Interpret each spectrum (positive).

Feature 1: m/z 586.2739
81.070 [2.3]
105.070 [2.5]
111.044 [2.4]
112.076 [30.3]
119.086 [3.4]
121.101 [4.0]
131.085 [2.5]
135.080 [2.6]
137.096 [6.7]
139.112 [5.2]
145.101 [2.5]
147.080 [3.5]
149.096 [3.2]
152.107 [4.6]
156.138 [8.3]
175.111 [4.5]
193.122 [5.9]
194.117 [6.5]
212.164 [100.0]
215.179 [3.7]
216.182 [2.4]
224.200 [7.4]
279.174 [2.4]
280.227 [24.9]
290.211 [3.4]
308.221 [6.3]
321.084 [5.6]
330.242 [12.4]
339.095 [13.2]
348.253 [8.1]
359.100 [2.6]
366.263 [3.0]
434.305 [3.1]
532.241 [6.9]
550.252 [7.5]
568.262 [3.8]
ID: Low-mass fragments fit 156.138 C9H18NO+, 139.112 C9H15O+, 137.096 C9H13O+, 112.076 C6H10NO+. Tentative formulas, best first: C34H40N3O4S+, score 0.10. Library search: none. tR 851 s.

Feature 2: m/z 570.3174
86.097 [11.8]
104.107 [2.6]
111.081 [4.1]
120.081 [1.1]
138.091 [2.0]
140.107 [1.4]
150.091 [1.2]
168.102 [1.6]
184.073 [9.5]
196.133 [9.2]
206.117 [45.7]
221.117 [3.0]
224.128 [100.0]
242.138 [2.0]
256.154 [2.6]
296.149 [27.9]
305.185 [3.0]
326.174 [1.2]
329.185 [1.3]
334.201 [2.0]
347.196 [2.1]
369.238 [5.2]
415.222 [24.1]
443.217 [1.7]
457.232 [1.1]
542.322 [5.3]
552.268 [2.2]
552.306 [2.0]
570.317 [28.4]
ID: Tentative formulas, best first: C31H44N3O7+, score 0.72. The first would be C31H43N3O7 as [M+H]+. If C31H44N3O7+: main product ions: 542.322 C30H44N3O6+, 415.222 C23H31N2O5+, 369.238 C19H33N2O5+, 296.149 C15H22NO5+, 224.128 C12H18NO3+, 206.117 C12H16NO2+, 196.133 C11H18NO2+, 111.081 C7H11O+, 86.097 C5H12N+. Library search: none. tR 859 s.

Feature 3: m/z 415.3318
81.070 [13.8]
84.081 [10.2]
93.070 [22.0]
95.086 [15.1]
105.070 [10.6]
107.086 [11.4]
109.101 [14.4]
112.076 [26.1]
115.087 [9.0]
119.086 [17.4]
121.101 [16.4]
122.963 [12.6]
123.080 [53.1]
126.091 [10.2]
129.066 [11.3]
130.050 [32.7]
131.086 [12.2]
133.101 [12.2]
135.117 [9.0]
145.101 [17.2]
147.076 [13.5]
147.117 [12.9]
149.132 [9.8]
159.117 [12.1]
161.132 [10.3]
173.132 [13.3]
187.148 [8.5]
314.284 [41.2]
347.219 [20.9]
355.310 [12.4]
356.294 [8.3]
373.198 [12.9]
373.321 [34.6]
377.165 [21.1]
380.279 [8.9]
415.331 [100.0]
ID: Precursor loses C2H2O to 373.321, C2H4O2 to 355.310. Tentative formulas, best first: C26H43N2O2+, score 0.60. The first would be C26H42N2O2 as [M+H]+. If C26H43N2O2+: main product ions: 373.321 C24H41N2O+, 356.294 C24H38NO+, 355.310 C24H39N2+, 314.284 C22H36N+, 187.148 C14H19+, 173.132 C13H17+, 161.132 C12H17+, 159.117 C12H15+, 149.132 C11H17+, 147.117 C11H15+, 145.101 C11H13+, 135.117 C10H15+, 133.101 C10H13+, 131.086 C10H11+, 129.066 C5H9N2O2+, 126.091 C7H12NO+, 123.080 C8H11O+, 121.101 C9H13+, 119.086 C9H11+, 115.087 C5H11N2O+, 112.076 C6H10NO+, 109.101 C8H13+, 107.086 C8H11+, 105.070 C8H9+, 95.086 C7H11+, 93.070 C7H9+, 84.081 C5H10N+, 81.070 C6H9+. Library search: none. tR 867 s.

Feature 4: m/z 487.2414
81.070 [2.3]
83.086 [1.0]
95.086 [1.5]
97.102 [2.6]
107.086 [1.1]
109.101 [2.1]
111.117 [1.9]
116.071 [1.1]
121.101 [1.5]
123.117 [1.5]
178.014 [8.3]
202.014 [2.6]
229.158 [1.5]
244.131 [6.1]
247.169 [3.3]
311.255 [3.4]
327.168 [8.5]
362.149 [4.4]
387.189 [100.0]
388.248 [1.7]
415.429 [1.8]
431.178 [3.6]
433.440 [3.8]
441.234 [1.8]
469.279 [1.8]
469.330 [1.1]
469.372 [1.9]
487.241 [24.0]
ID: Tentative formulas, best first: C24H36N2NaO7+, score 0.08. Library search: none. tR 872 s.

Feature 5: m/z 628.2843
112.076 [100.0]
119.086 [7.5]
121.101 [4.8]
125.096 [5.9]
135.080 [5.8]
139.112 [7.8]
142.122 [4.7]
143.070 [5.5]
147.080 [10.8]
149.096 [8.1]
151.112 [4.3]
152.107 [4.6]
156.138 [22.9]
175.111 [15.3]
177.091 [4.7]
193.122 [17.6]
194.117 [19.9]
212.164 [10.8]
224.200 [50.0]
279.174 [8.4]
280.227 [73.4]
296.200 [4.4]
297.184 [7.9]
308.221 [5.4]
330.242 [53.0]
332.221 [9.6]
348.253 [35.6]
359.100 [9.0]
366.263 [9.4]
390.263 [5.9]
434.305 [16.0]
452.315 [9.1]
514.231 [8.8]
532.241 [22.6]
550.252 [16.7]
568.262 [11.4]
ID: Precursor loses C2H4O2 to 568.262. Low-mass fragments fit 156.138 C9H18NO+, 149.096 C10H13O+, 147.080 C10H11O+, 143.070 C7H11O3+, 139.112 C9H15O+, 135.080 C9H11O+, 125.096 C8H13O+, 119.086 C9H11+, 112.076 C6H10NO+. Formula: undetermined. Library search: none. tR 873 s.

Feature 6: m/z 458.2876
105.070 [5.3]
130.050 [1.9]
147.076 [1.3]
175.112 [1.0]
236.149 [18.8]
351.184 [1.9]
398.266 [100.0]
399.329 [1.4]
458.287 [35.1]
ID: Tentative composition C25H41NNaO5+. Estimated probability 0.71. tR 878 s.
Assigned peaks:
- 105.070 = C8H9+
- 236.149 = C10H22NO5+
- 398.266 = C23H37NNaO3+ (C2H4O2 lost)
- 458.287 = C25H41NNaO5+ (precursor)

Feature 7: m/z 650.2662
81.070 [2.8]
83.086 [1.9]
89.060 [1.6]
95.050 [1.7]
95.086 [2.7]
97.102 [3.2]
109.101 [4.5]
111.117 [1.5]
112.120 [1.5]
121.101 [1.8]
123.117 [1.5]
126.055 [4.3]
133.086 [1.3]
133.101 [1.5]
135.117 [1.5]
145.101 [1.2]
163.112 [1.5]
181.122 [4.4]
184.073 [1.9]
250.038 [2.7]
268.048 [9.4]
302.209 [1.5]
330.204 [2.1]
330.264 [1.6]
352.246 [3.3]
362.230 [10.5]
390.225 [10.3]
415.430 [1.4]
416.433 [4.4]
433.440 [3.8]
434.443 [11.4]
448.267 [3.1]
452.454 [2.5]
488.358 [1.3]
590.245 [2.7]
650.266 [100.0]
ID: Precursor loses C2H4O2 to 590.245. Low-mass fragments fit 163.112 C11H15O+, 145.101 C11H13+, 135.117 C10H15+, 133.101 C10H13+, 133.086 C6H13O3+, 126.055 C6H8NO2+, 123.117 C9H15+, 121.101 C9H13+, 111.117 C8H15+, 109.101 C8H13+, 97.102 C7H13+, 95.086 C7H11+, 95.050 C6H7O+, 89.060 C4H9O2+. Formula: undetermined. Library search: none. tR 880 s.

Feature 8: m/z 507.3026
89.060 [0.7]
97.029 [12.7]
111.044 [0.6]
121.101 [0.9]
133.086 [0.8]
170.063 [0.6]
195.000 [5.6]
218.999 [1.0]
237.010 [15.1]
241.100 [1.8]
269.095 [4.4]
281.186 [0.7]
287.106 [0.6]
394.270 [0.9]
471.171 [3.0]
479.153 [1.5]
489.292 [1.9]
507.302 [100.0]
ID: Precursor loses H2O to 489.292. Low-mass fragments fit 133.086 C6H13O3+, 121.101 C9H13+, 97.029 C5H5O2+. Formula: undetermined. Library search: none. tR 883 s.

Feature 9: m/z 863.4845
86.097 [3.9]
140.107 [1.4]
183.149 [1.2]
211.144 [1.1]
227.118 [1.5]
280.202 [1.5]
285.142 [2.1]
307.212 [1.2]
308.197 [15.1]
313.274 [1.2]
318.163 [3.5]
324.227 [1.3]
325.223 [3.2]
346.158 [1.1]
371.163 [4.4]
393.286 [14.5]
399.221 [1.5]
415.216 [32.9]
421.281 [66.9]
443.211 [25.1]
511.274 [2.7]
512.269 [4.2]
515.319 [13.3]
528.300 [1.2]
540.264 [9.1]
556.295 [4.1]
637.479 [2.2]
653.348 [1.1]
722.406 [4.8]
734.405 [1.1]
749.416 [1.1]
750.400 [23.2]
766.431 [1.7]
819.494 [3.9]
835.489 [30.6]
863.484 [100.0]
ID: Precursor loses CO to 835.489. Low-mass fragments fit 86.097 C5H12N+. Formula: undetermined. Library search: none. tR 884 s.

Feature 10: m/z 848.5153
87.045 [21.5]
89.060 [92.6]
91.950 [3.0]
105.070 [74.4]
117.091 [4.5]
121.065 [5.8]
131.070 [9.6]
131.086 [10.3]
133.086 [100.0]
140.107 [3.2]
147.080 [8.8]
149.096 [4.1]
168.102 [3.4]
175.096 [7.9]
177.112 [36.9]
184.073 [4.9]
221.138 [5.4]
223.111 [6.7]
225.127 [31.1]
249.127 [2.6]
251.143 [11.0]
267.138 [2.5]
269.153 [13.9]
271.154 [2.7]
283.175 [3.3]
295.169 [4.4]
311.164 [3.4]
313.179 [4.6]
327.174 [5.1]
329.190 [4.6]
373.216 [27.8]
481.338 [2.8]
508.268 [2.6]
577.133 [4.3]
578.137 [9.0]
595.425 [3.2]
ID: Tentative composition C46H74NO13+. Estimated probability 0.56. tR 885 s.
Assigned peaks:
- 87.045 = C4H7O2+
- 105.070 = C8H9+
- 117.091 = C6H13O2+
- 121.065 = C8H9O+
- 131.070 = C6H11O3+
- 131.086 = C10H11+
- 147.080 = C10H11O+
- 149.096 = C10H13O+
- 175.096 = C8H15O4+
- 223.111 = C16H15O+
- 225.127 = C16H17O+
- 251.143 = C18H19O+
- 269.153 = C18H21O2+
- 295.169 = C20H23O2+
- 313.179 = C20H25O3+
- 327.174 = C24H23O+
- 329.190 = C24H25O+
- 373.216 = C26H29O2+

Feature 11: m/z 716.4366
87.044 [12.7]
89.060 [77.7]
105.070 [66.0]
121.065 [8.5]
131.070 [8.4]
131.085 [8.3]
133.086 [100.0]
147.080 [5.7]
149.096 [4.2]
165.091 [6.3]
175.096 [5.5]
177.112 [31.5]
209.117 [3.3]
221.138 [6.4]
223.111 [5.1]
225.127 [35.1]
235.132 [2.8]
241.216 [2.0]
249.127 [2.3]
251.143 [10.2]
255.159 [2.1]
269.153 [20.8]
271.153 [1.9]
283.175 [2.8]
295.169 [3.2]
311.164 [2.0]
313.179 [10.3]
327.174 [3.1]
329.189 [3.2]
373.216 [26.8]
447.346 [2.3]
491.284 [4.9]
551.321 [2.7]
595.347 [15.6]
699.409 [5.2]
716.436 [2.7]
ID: Tentative composition C40H62NO10+. Estimated probability 0.57. tR 886 s.
Assigned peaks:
- 87.044 = C4H7O2+
- 105.070 = C8H9+
- 121.065 = C8H9O+
- 131.070 = C6H11O3+
- 131.085 = C10H11+
- 147.080 = C10H11O+
- 149.096 = C10H13O+
- 165.091 = C10H13O2+
- 175.096 = C8H15O4+
- 223.111 = C16H15O+
- 225.127 = C16H17O+
- 251.143 = C18H19O+
- 269.153 = C18H21O2+
- 313.179 = C20H25O3+
- 373.216 = C26H29O2+
- 491.284 = C24H43O10+
- 595.347 = C32H51O10+ (C8H11N lost)
- 699.409 = C40H59O10+ (NH3 lost)
- 716.436 = C40H62NO10+ (precursor)

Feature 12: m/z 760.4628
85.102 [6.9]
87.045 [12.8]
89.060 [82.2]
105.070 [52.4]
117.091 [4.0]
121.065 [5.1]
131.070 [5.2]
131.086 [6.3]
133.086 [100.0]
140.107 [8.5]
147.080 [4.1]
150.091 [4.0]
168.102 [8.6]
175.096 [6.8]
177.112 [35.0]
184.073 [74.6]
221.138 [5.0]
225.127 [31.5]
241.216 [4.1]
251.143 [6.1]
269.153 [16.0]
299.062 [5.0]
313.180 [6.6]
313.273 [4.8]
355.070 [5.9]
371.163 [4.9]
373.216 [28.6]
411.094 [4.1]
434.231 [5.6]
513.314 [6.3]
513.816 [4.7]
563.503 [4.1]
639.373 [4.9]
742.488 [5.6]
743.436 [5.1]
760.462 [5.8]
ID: Low-mass fragments fit 140.107 C8H14NO+, 133.086 C6H13O3+, 131.086 C10H11+, 131.070 C6H11O3+, 121.065 C8H9O+, 105.070 C8H9+, 89.060 C4H9O2+, 87.045 C4H7O2+, 85.102 C6H13+. Formula: undetermined. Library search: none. tR 888 s.

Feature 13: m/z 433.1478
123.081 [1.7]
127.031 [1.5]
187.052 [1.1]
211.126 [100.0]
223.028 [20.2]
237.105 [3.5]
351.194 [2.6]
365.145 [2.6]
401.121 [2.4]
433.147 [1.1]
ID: Formula: undetermined. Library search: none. tR 894 s.

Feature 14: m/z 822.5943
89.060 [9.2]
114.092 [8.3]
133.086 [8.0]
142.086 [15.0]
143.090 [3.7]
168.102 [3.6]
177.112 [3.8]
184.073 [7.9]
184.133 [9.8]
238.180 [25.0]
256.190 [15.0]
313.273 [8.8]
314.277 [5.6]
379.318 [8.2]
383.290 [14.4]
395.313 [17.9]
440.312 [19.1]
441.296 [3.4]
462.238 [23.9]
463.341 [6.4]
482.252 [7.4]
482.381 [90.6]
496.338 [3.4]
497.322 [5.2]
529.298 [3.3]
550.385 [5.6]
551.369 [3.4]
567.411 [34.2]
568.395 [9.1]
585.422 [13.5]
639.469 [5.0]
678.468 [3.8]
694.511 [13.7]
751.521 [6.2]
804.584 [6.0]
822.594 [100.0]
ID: Low-mass fragments fit 142.086 C7H12NO2+, 133.086 C6H13O3+, 114.092 C6H12NO+, 89.060 C4H9O2+. Formula: undetermined. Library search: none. tR 897 s.

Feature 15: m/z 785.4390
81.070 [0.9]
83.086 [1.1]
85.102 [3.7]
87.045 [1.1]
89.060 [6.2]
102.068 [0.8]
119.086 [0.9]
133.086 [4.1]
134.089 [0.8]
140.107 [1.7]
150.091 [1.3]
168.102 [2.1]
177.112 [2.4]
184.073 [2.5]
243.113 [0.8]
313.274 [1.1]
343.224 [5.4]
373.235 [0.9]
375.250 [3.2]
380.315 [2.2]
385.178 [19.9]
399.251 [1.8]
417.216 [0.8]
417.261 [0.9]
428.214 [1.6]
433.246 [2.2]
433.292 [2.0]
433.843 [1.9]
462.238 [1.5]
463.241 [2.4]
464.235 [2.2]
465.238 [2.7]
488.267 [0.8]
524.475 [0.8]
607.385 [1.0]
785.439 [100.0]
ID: Low-mass fragments fit 150.091 C9H12NO+, 140.107 C8H14NO+, 133.086 C6H13O3+, 89.060 C4H9O2+, 87.045 C4H7O2+. Formula: undetermined. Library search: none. tR 898 s.

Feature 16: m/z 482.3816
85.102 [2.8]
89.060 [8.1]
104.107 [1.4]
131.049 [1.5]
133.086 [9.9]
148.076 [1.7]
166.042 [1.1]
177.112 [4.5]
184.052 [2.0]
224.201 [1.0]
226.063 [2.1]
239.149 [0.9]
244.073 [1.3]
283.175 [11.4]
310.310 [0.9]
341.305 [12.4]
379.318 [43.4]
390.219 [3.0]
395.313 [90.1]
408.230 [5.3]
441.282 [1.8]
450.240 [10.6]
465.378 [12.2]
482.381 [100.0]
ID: Low-mass fragments fit 133.086 C6H13O3+, 89.060 C4H9O2+. Formula: undetermined. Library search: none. tR 901 s.

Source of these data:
Source: Cyanobacteria
Mass spectrometer: Q Exactive
Preparation in this study: Crude extract, SPE fractions and purified compound analysed by UHR-MS/MS on a Q Exactive at 140k resolution.
Study design: Cyanobacterial crude extract, solid-phase extraction fractions and a purified Rivulariapeptolide were screened by high-resolution MS/MS. The aim was to find and characterise Rivulariapeptolide derivatives. There is no replicated experimental design.
Sample: method: Q Exactive, 140k resolution; extract: crude extract
Dataset: MS/MS screening of Rivulariapeptolide Extracts
